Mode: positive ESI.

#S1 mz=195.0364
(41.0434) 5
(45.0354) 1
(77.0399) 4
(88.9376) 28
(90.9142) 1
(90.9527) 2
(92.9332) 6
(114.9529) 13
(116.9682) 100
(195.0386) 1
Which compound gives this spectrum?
Reads as inorganic or metal-containing ion. RT 10.7 min.

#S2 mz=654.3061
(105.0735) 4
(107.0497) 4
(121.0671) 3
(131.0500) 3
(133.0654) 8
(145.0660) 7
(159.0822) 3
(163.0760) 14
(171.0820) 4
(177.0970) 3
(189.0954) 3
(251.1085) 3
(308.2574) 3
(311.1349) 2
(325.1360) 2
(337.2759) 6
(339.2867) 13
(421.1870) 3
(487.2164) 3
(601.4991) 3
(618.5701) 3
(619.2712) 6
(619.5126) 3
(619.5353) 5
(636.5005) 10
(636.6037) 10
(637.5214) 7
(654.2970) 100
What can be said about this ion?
Mass differences fit H2O + NH3 to 619.2712. RT 10.7 min.

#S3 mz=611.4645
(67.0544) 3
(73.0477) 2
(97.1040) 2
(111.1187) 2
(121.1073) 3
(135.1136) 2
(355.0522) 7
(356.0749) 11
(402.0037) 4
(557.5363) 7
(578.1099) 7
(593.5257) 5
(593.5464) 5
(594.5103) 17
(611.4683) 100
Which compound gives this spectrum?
The ion is C37H64NaO5+. This ion alone may not settle the call. RT 10.7 min.

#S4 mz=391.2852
(71.0864) 5 = C5H11+
(105.0715) 20 = C8H9+
(106.0752) 9
(107.0524) 15
(108.0540) 8
(119.0863) 6 = C9H11+
(121.0309) 7
(122.0693) 5
(133.0661) 34 = C9H9O+
(134.0689) 25
(135.0815) 9 = C9H11O+
(136.0843) 5
(145.0660) 10 = C10H9O+
(146.0714) 5
(147.0830) 9
(148.0871) 16
(149.0243) 100 = C8H5O3+
(155.0714) 5 = C8H11O3+
(160.0828) 5
(163.0761) 7 = C10H11O2+
(164.0785) 8
(167.0337) 6 = C8H7O4+
(173.0845) 6
(174.0832) 6
(174.0927) 5
(181.0863) 5 = C10H13O3+
(182.0918) 5
(374.1809) 5
Annotation?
Ion C24H39O4+, likely [M+H]+ of C24H38O4; structure open. Class: Benzene and substituted derivatives. RT 10.7 min.

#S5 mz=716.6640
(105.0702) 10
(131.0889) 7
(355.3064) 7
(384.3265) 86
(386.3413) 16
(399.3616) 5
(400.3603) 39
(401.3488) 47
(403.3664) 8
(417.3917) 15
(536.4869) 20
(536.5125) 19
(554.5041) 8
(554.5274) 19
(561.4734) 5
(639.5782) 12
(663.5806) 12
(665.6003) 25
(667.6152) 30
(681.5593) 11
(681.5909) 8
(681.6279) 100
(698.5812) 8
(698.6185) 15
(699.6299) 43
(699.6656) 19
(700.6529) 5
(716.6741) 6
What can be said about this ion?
Mass differences fit H2O + NH3 to 681.6279. Small ions: 105.0702 C8H9+. RT 10.7 min.

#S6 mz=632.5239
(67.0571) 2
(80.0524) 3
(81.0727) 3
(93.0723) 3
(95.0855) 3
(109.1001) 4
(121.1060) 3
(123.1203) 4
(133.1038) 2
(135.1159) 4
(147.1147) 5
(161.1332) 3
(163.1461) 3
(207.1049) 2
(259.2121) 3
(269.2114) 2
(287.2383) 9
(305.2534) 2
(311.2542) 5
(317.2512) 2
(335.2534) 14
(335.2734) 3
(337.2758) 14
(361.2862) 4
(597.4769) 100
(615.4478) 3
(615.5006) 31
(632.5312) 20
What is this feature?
The ion is C39H70NO5+. This scan alone may not settle the call. RT 10.6 min.

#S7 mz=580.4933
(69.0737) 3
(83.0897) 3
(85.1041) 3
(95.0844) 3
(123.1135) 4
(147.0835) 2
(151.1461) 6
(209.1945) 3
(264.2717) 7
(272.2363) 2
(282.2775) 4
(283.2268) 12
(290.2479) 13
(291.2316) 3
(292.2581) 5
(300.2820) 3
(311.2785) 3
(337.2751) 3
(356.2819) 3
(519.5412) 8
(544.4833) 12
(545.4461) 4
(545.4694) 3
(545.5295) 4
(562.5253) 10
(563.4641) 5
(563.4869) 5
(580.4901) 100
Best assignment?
Best ion formula, uncertain: C35H66NO5+. RT 10.7 min.

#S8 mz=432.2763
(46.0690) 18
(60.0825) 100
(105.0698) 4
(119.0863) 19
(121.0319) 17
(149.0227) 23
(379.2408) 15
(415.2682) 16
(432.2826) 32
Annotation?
The ion is C25H38NO5+. This ion alone may not settle the call. Some main peaks are unassigned, so the spectrum may be mixed. RT 10.7 min.

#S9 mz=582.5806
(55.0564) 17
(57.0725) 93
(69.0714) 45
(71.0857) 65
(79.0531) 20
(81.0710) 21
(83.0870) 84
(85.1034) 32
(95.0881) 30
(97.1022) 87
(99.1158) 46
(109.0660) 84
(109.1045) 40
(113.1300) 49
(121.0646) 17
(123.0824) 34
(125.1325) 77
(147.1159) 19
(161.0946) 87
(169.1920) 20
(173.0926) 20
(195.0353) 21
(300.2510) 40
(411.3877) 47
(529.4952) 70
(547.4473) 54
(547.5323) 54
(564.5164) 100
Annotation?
Small ions: 125.1325 C9H17+, 99.1158 C7H15+, 97.1022 C7H13+, 83.0870 C6H11+, 81.0710 C6H9+, 71.0857 C5H11+, 69.0714 C5H9+. RT 10.6 min.

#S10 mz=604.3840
(87.0406) 8
(95.0854) 2
(121.0681) 19
(124.0047) 1
(135.1178) 1
(147.0834) 6
(157.0890) 3
(163.0782) 10
(177.1274) 96 = C12H17O+
(195.0353) 3
(207.1019) 64 = C12H15O3+
(219.1425) 13
(263.1634) 100 = C16H23O3+
(334.2422) 15
(395.3637) 15
(427.2452) 3
(475.2287) 49
(531.2859) 16
(569.4978) 27
(586.4525) 20
(587.4561) 9
(604.3886) 52 = C34H54NO8+ precursor
Identity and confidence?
Likely Cc1cc(CCC(=O)OCCOCCOCCOC(=O)CCc2cc(C)c(O)c(C(C)(C)C)c2)cc(C(C)(C)C)c1O (C34H50O8, [M+NH4]+). Class: Benzene and substituted derivatives. This scan alone may not settle the call. RT 10.6 min.
Structure candidates for C34H50O8 [M+NH4]+, most likely first: Cc1cc(CCC(=O)OCCOCCOCCOC(=O)CCc2cc(C)c(O)c(C(C)(C)C)c2)cc(C(C)(C)C)c1O (74%); something else (26%)

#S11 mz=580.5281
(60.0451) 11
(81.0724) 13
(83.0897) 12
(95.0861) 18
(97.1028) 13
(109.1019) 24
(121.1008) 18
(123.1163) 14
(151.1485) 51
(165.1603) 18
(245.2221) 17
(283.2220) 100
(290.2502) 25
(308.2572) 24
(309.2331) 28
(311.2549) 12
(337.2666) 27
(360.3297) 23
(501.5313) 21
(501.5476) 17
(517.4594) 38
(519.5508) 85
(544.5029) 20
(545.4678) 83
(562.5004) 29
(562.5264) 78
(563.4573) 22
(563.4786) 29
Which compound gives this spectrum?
Small ions: 151.1485 C11H19+, 109.1019 C8H13+, 97.1028 C7H13+, 95.0861 C7H11+, 60.0451 C2H6NO+. RT 10.6 min.

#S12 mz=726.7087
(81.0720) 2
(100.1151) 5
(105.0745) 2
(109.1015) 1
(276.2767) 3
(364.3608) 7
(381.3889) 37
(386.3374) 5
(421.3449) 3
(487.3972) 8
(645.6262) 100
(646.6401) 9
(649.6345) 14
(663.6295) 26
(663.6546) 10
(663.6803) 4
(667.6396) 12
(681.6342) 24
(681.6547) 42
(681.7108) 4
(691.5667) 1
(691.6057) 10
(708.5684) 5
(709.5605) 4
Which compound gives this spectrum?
Mass differences fit C2H7N to 681.6547, C3H9N to 667.6396. RT 10.7 min.

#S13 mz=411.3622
(55.0575) 4
(57.0731) 1
(69.0716) 6 = C5H9+
(71.0873) 2
(79.0566) 2
(81.0714) 5 = C6H9+
(83.0509) 2
(83.0868) 24 = C6H11+
(93.0719) 2
(95.0875) 2
(97.0661) 17 = C6H9O+
(97.1019) 3 = C7H13+
(107.0883) 2
(109.0661) 13 = C7H9O+
(109.1018) 2 = C8H13+
(121.1038) 2
(135.1170) 2 = C10H15+
(145.1024) 1 = C11H13+
(149.1332) 1 = C11H17+
(161.0986) 3
(163.1122) 2 = C11H15O+
(163.1484) 2 = C12H19+
(175.1111) 2 = C12H15O+
(177.1651) 1 = C13H21+
(275.2739) 4 = C20H35+ loss of C9H12O
(327.2694) 2 = C23H35O+ loss of C6H12
(393.3491) 2 = C29H45+ loss of H2O
(411.3632) 100 = C29H47O+ precursor
Identity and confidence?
[M+H]+ of C29H46O; best candidate, uncertain: Stigmasta-4,22-dien-3-one, CCC(C=CC(C)C1CCC2C3CCC4=CC(=O)CCC4(C)C3CCC12C)C(C)C. Class: Steroids and steroid derivatives. RT 10.6 min.
Structure candidates for C29H46O [M+H]+, most likely first: Stigmasta-4,22-dien-3-one, CCC(C=CC(C)C1CCC2C3CCC4=CC(=O)CCC4(C)C3CCC12C)C(C)C (55%); something else (45%)

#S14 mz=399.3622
(67.0554) 2
(79.0554) 4 = C6H7+
(81.0706) 6 = C6H9+
(83.0500) 3 = C5H7O+
(91.0550) 2
(93.0722) 2
(95.0884) 3
(97.0658) 46 = C6H9O+
(107.0889) 2
(109.0656) 51 = C7H9O+
(123.0811) 7 = C8H11O+
(131.0856) 2
(133.1017) 2
(145.1007) 2 = C11H13+
(147.1187) 2 = C11H15+
(149.1325) 2 = C11H17+
(159.1165) 3 = C12H15+
(163.1132) 2
(177.1308) 2
(199.1468) 2 = C15H19+
(213.1676) 2
(241.1934) 3 = C18H25+ loss of C10H22O
(255.2122) 4 = C19H27+ loss of C9H20O
(273.2228) 2 = C19H29O+ loss of C9H18
(297.2593) 3 = C22H33+ loss of C6H14O
(341.3174) 2
(381.3520) 15 = C28H45+ loss of H2O
(399.3616) 100 = C28H47O+ precursor
Identity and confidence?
[M+H]+ of C28H46O; best candidate, uncertain: campest-4-en-3-one, CC(C)C(C)CCC(C)C1CCC2C3CCC4=CC(=O)CCC4(C)C3CCC12C. Class: Steroids and steroid derivatives. RT 10.6 min.
Structure candidates for C28H46O [M+H]+, most likely first: campest-4-en-3-one, CC(C)C(C)CCC(C)C1CCC2C3CCC4=CC(=O)CCC4(C)C3CCC12C (69%); CCC(C)CCCC(C)C1CCC2C3CCC4=CC(=O)CCC4(C)C3CCC12C (3%); something else (28%)

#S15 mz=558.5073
(60.0458) 6 = C2H6NO+
(69.0767) 3
(81.0691) 4
(83.0859) 3
(89.0573) 3
(97.0678) 4
(97.1017) 3
(109.0594) 3
(109.0682) 3
(109.1040) 3
(121.1005) 3
(225.2196) 4
(250.2547) 6 = C17H32N+
(264.2753) 8
(265.2460) 5
(268.2615) 20
(282.2828) 29
(286.2718) 2
(300.2550) 3
(300.2911) 12 = C18H38NO2+
(522.4818) 3
(522.5145) 5
(523.4722) 5 = C33H63O4+ loss of H2O + NH3
(540.4963) 100 = C33H66NO4+ loss of H2O
(541.4071) 6
(541.4918) 5
(541.5221) 7
(558.4998) 33
Identity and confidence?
Ion C33H68NO5+, likely [M+H]+ of C33H67NO5; structure open. This scan alone may not settle the call. RT 10.6 min.

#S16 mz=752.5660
(109.1052) 4
(147.1195) 4
(161.1268) 3
(259.2419) 4
(276.2713) 35 = C19H34N+
(278.2496) 18 = C18H32NO+
(285.2542) 4
(294.2874) 10
(334.2690) 3
(338.2700) 3
(392.3172) 14 = C24H42NO3+
(508.4802) 6
(524.4905) 9
(536.4803) 32
(536.5078) 5 = C34H66NO3+
(537.4931) 4
(554.4595) 3
(554.4883) 33
(555.5235) 14
(556.5115) 6 = C37H66NO2+ loss of C6H12O7
(572.5016) 86 = C37H66NO3+ loss of C6H12O6
(573.5314) 9
(590.5136) 7 = C37H68NO4+ loss of C6H10O5
(717.6064) 5
(734.5247) 17
(734.5623) 100 = C43H76NO8+ loss of H2O
(735.5784) 11
(735.6035) 4
What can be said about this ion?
Best ion formula, uncertain: C43H78NO9+. This scan alone may not settle the call. RT 10.7 min.

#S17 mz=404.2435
(57.0372) 11
(75.0434) 9 = C3H7O2+
(91.0560) 18 = C7H7+
(93.0721) 11
(97.0650) 13 = C6H9O+
(103.0543) 9 = C8H7+
(105.0693) 49 = C8H9+
(107.0502) 90 = C7H7O+
(109.0675) 33
(117.0720) 11
(119.0867) 12 = C9H11+
(121.0632) 28
(131.1056) 9 = C7H15O2+
(133.0642) 77 = C9H9O+
(135.0800) 10 = C9H11O+
(145.0660) 22 = C10H9O+
(147.0811) 63 = C10H11O+
(161.0991) 7
(163.0759) 100 = C10H11O2+
(163.1168) 13
(169.0653) 7 = C12H9O+
(181.0882) 11 = C10H13O3+
(189.0810) 10
(237.1515) 28
(263.1625) 26 = C16H23O3+ loss of C7H11NO2
(313.1399) 8
(387.2132) 18
(404.2433) 49 = C23H34NO5+ precursor
Identity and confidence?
Ion C23H34NO5+, likely [M+H]+ of C23H33NO5; structure open. RT 10.6 min.

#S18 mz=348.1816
(57.0364) 2
(73.0300) 2
(77.0400) 4
(79.0550) 6 = C6H7+
(91.0551) 10 = C7H7+
(103.0538) 4 = C8H7+
(105.0704) 41 = C8H9+
(107.0496) 34 = C7H7O+
(115.0543) 4
(119.0517) 2
(120.0498) 2
(121.0670) 8
(133.0654) 100 = C9H9O+
(135.0469) 2
(135.0787) 3
(145.0642) 8 = C10H9O+
(147.0804) 8 = C10H11O+
(163.0759) 29 = C10H11O2+ loss of C9H15NO3
(171.0820) 5 = C12H11O+ loss of C7H15NO4
(181.0871) 16 = C10H13O3+ loss of C9H13NO2
(207.1055) 7
(210.0679) 3
(239.1087) 3
(251.1073) 2
(313.1462) 2
(348.1768) 8
Annotation?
Ion C19H26NO5+, likely [M+NH4]+ of C19H22O5; structure open. RT 10.7 min.
Structure candidates for C19H22O5 [M+NH4]+, most likely first: OCC(O)COc1ccc(Cc2ccc(OCC3CO3)cc2)cc1 (13%); OCC(O)COc1ccccc1Cc1ccccc1OCC1CO1 (6%); OCC(O)COc1ccccc1Cc1ccc(OCC2CO2)cc1 (5%); something else (76%)

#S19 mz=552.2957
(105.0701) 19 = C8H9+
(107.0504) 35 = C7H7O+
(119.0516) 16
(121.0649) 13 = C8H9O+
(131.0499) 11 = C9H7O+
(133.0653) 60 = C9H9O+
(145.0673) 33
(147.0826) 32
(159.0783) 21
(163.0766) 100 = C10H11O2+
(171.0821) 15 = C12H11O+
(173.0975) 24 = C12H13O+
(177.0880) 14
(181.0856) 10 = C10H13O3+
(189.0950) 12
(195.1163) 11 = C15H15+
(219.1058) 13
(239.1126) 12 = C9H19O7+
(250.2550) 12 = C17H32N+
(264.2711) 12 = C18H34N+
(265.1234) 17 = C18H17O2+
(276.2680) 40 = C19H34N+
(277.1179) 11
(295.1379) 14
(385.1973) 15
(475.2045) 13
(504.4698) 13
(534.4849) 30
What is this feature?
Best ion formula, uncertain: C32H42NO7+. This scan alone may not settle the call. RT 10.7 min.

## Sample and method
Source given for the study: unidentified soil organisms
MS platform: TripleTOF 5600
Material: soil
Method: positive mode, TripleTOF 5600
Dataset: Nitrogen deposition soil samples
Repository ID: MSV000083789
